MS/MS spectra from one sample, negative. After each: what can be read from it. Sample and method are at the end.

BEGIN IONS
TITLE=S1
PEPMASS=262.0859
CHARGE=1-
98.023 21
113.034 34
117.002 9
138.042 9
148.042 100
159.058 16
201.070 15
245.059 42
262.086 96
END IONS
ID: Low-mass fragments fit 113.034 C4H5N2O2-, 98.023 C4H4NO2-. Formula: undetermined. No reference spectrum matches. Retention 8.3 min. Energy setting: 30.

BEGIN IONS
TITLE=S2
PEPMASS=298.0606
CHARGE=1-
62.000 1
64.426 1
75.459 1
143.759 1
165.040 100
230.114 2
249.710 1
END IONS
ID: Ion C10H12N5O4S-, likely [M-H]- of C10H13N5O4S; structure open. Class: Imidazopyrimidines. Retention 8.3 min. Energy setting: 30.
Assigned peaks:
165.040 C6H5N4O2-

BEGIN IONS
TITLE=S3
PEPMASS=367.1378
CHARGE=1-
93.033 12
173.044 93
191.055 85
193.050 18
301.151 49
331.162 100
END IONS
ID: Ion C13H24ClN4O6-, likely [M+Cl]- of C13H24N4O6; structure open. Class: Polypeptides. This ion alone may not settle the call. Retention 8.4 min. Energy setting: 30.
Assigned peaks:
93.033 C6H5O-

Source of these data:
Species: Homo sapiens
Instrument: Thermo Q Exactive Plus Orbitrap
Study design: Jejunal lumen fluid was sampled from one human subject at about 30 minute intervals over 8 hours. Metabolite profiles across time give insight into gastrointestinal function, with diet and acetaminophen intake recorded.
Material: jejunum lumen supernatant
Time: time point 12
Method: HILIC, negative mode
Run details: factor: Time point 12
Title: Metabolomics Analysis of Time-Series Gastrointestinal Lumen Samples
